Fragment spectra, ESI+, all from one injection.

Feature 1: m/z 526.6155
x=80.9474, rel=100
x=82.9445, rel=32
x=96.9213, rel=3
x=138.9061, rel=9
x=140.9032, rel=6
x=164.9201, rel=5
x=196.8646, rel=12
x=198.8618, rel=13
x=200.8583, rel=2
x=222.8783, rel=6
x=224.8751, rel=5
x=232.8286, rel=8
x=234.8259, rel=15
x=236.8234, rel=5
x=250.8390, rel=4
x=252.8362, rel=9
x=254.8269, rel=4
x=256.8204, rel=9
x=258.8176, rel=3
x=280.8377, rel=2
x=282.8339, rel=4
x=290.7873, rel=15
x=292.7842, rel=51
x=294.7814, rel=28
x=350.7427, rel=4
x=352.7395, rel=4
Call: Reads as inorganic or metal-containing ion. (p = 0.80). RT 0.6 min.

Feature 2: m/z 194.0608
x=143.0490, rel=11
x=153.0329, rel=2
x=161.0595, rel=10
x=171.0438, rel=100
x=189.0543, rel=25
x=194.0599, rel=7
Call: Probably not a sample metabolite as such: calcium adduct ion, CaC7H12N3O+. (p = 0.75). RT 0.6 min.

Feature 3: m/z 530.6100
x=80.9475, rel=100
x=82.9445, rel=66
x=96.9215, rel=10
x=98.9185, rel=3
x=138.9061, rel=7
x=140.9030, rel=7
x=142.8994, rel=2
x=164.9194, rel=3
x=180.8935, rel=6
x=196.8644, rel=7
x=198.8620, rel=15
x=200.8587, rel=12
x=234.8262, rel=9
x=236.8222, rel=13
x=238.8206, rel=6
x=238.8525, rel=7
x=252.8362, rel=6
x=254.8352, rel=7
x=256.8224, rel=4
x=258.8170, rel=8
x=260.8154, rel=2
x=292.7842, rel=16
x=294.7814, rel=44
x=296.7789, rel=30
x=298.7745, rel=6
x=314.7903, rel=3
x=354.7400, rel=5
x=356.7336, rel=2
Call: Reads as inorganic or metal-containing ion. (p = 0.80). RT 0.7 min.

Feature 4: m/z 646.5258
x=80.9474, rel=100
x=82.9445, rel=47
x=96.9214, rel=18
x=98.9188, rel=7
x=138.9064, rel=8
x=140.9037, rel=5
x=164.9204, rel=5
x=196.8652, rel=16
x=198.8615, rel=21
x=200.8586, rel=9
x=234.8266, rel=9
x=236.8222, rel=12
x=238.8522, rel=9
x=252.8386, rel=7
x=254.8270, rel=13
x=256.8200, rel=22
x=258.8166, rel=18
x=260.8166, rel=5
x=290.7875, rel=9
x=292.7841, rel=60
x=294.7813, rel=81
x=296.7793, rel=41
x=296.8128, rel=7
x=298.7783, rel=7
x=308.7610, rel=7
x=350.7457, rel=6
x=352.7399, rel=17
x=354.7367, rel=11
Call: Reads as inorganic or metal-containing ion. (p = 0.80). RT 0.7 min.

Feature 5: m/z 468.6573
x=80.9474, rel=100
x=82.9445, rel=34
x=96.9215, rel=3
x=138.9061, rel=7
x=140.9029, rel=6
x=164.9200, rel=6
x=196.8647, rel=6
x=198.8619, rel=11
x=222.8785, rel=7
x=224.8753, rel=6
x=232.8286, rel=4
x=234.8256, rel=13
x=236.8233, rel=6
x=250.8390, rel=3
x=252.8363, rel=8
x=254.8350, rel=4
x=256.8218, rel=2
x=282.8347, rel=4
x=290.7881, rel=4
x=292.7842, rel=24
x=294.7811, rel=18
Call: Reads as inorganic or metal-containing ion. (p = 0.80). RT 0.7 min.

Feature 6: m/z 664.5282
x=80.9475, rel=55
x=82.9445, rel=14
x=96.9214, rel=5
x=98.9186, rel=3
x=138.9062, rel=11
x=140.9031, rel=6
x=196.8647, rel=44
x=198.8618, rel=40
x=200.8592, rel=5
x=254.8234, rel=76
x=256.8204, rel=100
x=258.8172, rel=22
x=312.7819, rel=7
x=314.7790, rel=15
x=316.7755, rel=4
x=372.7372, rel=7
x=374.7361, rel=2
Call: Reads as inorganic or metal-containing ion. (p = 0.80). RT 0.7 min.

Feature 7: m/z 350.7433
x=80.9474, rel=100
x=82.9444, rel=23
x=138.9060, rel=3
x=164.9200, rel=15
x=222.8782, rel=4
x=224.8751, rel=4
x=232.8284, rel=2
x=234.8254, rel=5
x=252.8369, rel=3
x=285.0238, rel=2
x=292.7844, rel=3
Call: Reads as inorganic or metal-containing ion. (p = 0.80). RT 0.7 min.

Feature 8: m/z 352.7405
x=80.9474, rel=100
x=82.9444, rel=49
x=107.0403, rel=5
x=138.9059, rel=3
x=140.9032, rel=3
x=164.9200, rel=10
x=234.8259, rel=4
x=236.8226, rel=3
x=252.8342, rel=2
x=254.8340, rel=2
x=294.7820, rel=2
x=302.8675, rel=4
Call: Reads as inorganic or metal-containing ion. (p = 0.80). RT 0.8 min.

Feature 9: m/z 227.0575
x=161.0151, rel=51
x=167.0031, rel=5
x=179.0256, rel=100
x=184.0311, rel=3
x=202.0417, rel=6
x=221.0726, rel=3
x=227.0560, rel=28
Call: Ranked ion formulas (unconfirmed): C9H12N2O3P+ (63% of fragment height). RT 0.8 min.

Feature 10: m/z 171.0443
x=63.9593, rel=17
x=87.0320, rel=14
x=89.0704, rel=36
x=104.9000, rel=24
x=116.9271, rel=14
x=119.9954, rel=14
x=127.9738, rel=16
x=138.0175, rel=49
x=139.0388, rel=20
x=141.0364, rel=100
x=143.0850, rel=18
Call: Small ions: 89.0704 C3H9N2O+. RT 0.8 min.

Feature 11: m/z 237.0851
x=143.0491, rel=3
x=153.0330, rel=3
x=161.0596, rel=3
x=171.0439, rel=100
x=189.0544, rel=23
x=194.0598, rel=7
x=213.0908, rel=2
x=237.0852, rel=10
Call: Probably not a sample metabolite as such: calcium adduct ion, CaC11H19NS+. (p = 0.50). RT 0.8 min.

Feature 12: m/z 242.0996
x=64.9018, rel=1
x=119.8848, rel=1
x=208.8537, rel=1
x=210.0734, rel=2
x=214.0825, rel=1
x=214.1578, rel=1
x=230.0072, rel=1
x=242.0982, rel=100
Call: The ion is C9H17NNaO5+. Another ion of the same compound would help confirm this. RT 1.0 min.

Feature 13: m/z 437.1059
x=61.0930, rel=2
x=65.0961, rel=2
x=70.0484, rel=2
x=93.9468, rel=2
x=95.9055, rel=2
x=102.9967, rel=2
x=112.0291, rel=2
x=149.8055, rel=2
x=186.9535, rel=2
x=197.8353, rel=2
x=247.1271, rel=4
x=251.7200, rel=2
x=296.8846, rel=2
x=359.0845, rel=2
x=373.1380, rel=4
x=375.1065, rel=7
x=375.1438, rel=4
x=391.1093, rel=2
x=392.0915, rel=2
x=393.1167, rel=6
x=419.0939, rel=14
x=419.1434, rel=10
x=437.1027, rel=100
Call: Mass differences fit H2O to 419.0939, CO2 to 393.1167. RT 1.0 min.

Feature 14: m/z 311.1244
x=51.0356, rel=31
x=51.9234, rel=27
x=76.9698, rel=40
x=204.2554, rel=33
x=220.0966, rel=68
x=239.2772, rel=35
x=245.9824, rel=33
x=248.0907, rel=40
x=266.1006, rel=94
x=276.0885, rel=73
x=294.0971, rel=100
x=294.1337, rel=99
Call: Ion formula probably C14H19N2O6+. A better scan would help confirm this. RT 1.1 min.

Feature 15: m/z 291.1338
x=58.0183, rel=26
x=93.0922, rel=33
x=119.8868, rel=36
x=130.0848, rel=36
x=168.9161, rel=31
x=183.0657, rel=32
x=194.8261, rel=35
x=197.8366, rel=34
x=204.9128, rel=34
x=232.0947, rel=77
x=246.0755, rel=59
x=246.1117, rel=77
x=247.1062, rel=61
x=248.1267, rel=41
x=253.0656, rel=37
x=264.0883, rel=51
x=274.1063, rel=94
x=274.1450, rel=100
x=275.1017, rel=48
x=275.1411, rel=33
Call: Ion formula probably C15H19N2O4+. A better scan would help confirm this. RT 1.2 min.

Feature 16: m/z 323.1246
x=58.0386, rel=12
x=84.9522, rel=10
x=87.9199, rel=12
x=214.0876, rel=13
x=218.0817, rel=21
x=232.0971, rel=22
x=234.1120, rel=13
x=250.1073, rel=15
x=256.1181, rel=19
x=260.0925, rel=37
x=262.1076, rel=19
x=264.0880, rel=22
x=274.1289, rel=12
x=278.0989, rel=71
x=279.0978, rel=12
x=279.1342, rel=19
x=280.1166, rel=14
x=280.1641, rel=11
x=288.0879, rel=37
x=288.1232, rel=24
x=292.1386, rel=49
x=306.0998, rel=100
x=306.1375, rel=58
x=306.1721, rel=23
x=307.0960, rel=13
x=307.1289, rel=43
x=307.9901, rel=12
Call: Mass differences fit H2O + NH3 to 288.0879, CO2 to 279.1342. RT 1.3 min.

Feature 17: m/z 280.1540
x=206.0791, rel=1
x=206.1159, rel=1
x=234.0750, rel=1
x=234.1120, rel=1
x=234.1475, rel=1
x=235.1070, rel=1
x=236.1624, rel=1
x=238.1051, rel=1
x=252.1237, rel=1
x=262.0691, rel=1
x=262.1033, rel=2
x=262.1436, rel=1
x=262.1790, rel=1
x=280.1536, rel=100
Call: The ion is C15H22NO4+. RT 1.4 min.

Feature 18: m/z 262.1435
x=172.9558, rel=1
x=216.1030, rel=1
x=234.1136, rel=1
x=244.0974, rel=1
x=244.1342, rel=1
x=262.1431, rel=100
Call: Ion formula probably C15H20NO3+. A better scan would help confirm this. RT 1.4 min.

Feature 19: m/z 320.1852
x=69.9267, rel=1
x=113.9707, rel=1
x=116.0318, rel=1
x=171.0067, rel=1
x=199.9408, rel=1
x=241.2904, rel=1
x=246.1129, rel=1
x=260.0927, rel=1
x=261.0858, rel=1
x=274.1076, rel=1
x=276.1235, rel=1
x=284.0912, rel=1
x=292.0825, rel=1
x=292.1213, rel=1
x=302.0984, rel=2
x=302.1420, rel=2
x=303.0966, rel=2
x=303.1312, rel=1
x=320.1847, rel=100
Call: Ion formula probably C18H26NO4+. Another ion of the same compound would help confirm this. RT 1.4 min.

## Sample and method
Source given for the study: environmental samples
MS platform: Q Exactive
Setting: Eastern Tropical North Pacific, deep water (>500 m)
Material: deep seawater dissolved organic matter
Title: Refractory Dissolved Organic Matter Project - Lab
Tags: dissolved organic matter
